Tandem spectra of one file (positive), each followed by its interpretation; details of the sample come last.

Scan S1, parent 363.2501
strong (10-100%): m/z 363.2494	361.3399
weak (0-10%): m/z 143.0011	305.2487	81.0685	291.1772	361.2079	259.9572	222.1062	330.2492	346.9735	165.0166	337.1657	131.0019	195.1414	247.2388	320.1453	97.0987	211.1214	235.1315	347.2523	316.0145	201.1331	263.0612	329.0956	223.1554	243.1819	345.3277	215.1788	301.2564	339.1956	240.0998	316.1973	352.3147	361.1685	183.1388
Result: Tentative composition C20H36NaO4+. A better scan would help confirm this. RT 506 s.

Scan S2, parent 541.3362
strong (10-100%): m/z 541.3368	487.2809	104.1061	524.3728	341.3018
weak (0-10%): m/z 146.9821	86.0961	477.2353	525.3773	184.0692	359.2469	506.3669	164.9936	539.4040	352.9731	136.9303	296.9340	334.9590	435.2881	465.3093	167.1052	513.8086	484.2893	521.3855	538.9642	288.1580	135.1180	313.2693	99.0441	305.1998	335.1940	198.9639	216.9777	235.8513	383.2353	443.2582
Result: Small ions: 99.0441 C5H7O2+, 86.0961 C5H12N+. RT 508 s.

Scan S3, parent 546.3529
strong (10-100%): m/z 546.3525 [C26H54NNaO7P+ precursor]	487.2791 [C23H45NaO7P+ (C3H9N lost)]	104.1077 [C5H14NO+]	543.3433	488.2869
weak (0-10%): m/z 341.3060 [C21H41O3+]	146.9802	184.0739	543.8496	544.3376	86.0977	524.3717	342.3090	544.8448	291.2374	506.3637	529.3713	489.2694	477.2252	185.0818	525.3796	359.2501	105.1100	444.2500	162.9431	431.8020	443.2589	396.1901	491.8125	118.9214	487.1978	109.0984	133.0819	501.2958	106.1163	161.1282
Result: A weak lead: LPC 18:0, C26H54NO7P, [M+Na]+. Confidence 0.52. RT 509 s.

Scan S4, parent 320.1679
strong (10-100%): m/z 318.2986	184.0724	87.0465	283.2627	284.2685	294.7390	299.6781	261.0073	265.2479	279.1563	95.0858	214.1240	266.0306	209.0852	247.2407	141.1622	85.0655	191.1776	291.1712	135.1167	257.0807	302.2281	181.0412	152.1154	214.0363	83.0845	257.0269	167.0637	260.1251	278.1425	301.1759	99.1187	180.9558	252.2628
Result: Small ions: 135.1167 C10H15+, 95.0858 C7H11+, 85.0655 C5H9O+. RT 509 s.

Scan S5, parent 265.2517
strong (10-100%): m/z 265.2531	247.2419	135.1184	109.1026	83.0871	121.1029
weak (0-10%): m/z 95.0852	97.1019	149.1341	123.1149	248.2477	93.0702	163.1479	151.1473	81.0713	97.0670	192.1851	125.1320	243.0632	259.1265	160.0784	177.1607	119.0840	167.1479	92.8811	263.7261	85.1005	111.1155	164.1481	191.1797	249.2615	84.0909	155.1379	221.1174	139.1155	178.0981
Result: Ion formula C18H33O+; adduct and structure open. RT 510 s.

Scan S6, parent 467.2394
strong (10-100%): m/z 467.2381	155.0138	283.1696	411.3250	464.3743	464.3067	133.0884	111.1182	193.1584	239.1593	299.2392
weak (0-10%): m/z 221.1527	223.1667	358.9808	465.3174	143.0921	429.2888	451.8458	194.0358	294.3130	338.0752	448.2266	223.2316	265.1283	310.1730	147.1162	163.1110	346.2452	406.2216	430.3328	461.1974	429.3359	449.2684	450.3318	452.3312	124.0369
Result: Small ions: 147.1162 C11H15+, 143.0921 C5H11N4O+. RT 514 s.

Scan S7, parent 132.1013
strong (10-100%): m/z 86.0967 [C5H12N+ (CH2O2 lost)]	132.1023 [C6H14NO2+ precursor]	113.9646	106.0163	112.0309
weak (0-10%): m/z 88.0008	78.9994	97.0099	117.9605	126.9660	87.0976	102.9611	92.9017
Result: Tentatively Leucine, CC(C)CC(N)C(=O)O or a related isomer (C6H13NO2, [M+H]+). Likely class: Carboxylic acids and derivatives. A better scan would help confirm this. Confidence 0.60. RT 515 s.
Candidates for C6H13NO2 [M+H]+, with the chance of each: Leucine, CC(C)CC(N)C(=O)O: 0.60; Isoleucine, CCC(C)C(N)C(=O)O: 0.05; something else: 0.35

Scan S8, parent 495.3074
strong (10-100%): m/z 155.0101 [C3H8O5P+]	229.0473 [C6H14O7P+]	495.3083 [C24H48O8P+ precursor]	98.9843 [H4O4P+]	173.0226	247.0581 [C6H16O8P+]	327.2894 [C20H39O3+]	95.0864 [C7H11+]	109.1010 [C8H13+]
weak (0-10%): m/z 327.1995	174.0252	133.1040	140.1613	97.1019 [C7H13+]	199.1692 [C12H23O2+]	327.2286 [C15H36O5P+]	429.3260	251.1975	457.3640	111.1187	328.2425	421.2738	149.1303	249.2555	394.6531	473.5025	366.1997	92.0548	80.0626	170.9161	353.2682 [C21H37O4+]	106.0647	121.1013 [C9H13+]	123.0419	163.1461	397.9808
Result: Likely the lipid LPG O-18:2 (C24H47O8P, [M+H]+). Confidence 0.71. RT 515 s.

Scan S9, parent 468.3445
strong (10-100%): m/z 468.3453 [C23H51NO6P+ precursor]	425.3032 [C21H46O6P+ (C2H5N lost)]	466.3261	450.3348 [C23H49NO5P+ (H2O lost)]
weak (0-10%): m/z 294.3126	426.3069	142.0274	75.0455	327.3241 [C21H43O2+]	451.3357	295.3148	283.1747	155.0087	173.0244	312.3221	407.2905 [C21H44O5P+ (C2H7NO lost)]	425.2484	98.9852	124.0148 [C2H7NO3P+]	447.3572	435.7272	198.0504	392.2891	426.2663	133.0889	141.9989	466.2650	89.0603	448.3383	452.3377	174.0222	401.3469	408.3044	133.0354	449.3211	453.3371
Result: Likely the lipid LPE O-18:0 (C23H50NO6P, [M+H]+). A better scan would help confirm this. Confidence 0.75. RT 517 s.

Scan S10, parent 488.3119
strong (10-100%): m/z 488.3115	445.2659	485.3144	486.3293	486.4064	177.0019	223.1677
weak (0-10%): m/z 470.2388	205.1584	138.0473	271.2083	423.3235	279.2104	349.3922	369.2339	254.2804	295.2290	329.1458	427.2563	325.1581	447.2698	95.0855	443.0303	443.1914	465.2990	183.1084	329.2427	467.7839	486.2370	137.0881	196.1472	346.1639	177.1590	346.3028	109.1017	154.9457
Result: Ion formula C23H48NNaO6P+; adduct and structure open. A better scan would help confirm this. RT 522 s.

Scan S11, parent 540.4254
strong (10-100%): m/z 540.4255 [C31H58NO6+ precursor]	340.3206 [C21H42NO2+]	283.2637 [C18H35O2+]	123.1155	341.3246
weak (0-10%): m/z 284.2624	313.2708	538.3950	81.0704 [C6H9+]	478.2960	353.3017	342.3211	523.3919	225.0419	461.2272	504.2735	510.2399	524.6830	145.0861	295.2401	340.2685	425.2932	166.0906	447.2414	121.0656	169.0176	204.0851	273.0269	367.3061	422.3099	538.3383	200.0087	289.2163	319.2337	205.1436	481.3734
Result: Tentative composition C31H58NO6+. A better scan would help confirm this. Confidence 0.81. RT 523 s.

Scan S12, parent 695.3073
strong (10-100%): m/z 563.2650 [C34H35N4O4+]	695.3093 [C39H43N4O8+ precursor]	564.2693	693.5659
weak (0-10%): m/z 565.2684	504.2402	504.2767	693.4929	692.4325	563.1845	692.4864	446.2409	497.3147	503.2389	691.4631	168.0606	505.2471	565.1071	692.7477	221.2264	310.1398	289.0544	183.0878	358.3066	185.0787	517.3724	562.7150	693.3878	483.3336	533.3206	623.5316	273.0612	367.2427	468.1623	529.3629	344.2688
Result: Ion C39H43N4O8+, likely [M+H]+ of C39H42N4O8; structure open. Confidence 0.75. RT 524 s.
Candidates for C39H42N4O8 [M+H]+, with the chance of each: C=Cc1c(C)c2cc3[nH]c(cc4nc(cc5nc(cc1[nH]2)C(C)=C5CCC(=O)OC1OC(CO)C(O)C1O)C(CCC(=O)O)=C4C)c(C)c3C=C: 0.41; C=CC1=C(C)C2=CC3=NC(=CC4=NC(=CC5=NC(=CC1=N2)C(C)=C5CC)C(C)=C4CCC(=O)O)C(CCC(=O)OC1OCC(O)C(O)C1O)=C3C (in silico): 0.03; something else: 0.56

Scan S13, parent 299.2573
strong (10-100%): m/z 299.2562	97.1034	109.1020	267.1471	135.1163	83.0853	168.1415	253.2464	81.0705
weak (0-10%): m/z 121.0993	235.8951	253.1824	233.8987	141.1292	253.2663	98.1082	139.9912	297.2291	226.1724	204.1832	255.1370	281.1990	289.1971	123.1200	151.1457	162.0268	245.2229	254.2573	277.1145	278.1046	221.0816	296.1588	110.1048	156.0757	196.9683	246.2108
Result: Ion formula C18H35O3+; adduct and structure open. RT 526 s.

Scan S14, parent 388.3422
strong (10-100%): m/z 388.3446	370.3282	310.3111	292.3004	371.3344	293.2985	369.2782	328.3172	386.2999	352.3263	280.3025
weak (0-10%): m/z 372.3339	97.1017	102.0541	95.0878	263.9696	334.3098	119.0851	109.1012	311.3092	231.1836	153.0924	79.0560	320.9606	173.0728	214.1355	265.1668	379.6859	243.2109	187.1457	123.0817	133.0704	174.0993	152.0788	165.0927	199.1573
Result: Losses from the precursor: 3 H2O to 334.3098. Small ions: 119.0851 C9H11+, 109.1012 C8H13+, 97.1017 C7H13+. RT 527 s.

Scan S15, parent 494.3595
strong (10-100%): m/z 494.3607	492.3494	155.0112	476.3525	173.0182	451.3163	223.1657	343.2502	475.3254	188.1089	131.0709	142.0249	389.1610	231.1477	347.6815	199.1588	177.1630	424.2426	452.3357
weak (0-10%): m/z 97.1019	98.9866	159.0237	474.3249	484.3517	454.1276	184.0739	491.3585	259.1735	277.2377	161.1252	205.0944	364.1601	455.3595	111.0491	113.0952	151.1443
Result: Tentative composition C25H53NO6P+. RT 527 s.

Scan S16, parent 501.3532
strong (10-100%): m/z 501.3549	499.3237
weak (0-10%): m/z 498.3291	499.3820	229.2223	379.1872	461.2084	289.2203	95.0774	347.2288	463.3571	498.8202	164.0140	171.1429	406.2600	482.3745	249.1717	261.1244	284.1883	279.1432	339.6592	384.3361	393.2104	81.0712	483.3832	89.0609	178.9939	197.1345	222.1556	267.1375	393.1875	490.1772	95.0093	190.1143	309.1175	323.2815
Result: Tentative composition C29H50NaO5+. This ion alone may not settle the call. RT 528 s.

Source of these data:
Species: Mus musculus
MS platform: maXis
Study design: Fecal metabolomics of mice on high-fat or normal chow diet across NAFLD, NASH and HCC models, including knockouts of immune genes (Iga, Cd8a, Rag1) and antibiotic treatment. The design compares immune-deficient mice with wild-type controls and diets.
Sample metadata: antibiotics: none; strain: C57Bl/6; extract: ethanol-water (9:1); genotype: Iga knockout; method: reverse phase C18, ESI positive, maXis Impact HD; material: feces; time: 6 months; health: NASH, obesity, no IgA; treatment: high-fat diet
Project: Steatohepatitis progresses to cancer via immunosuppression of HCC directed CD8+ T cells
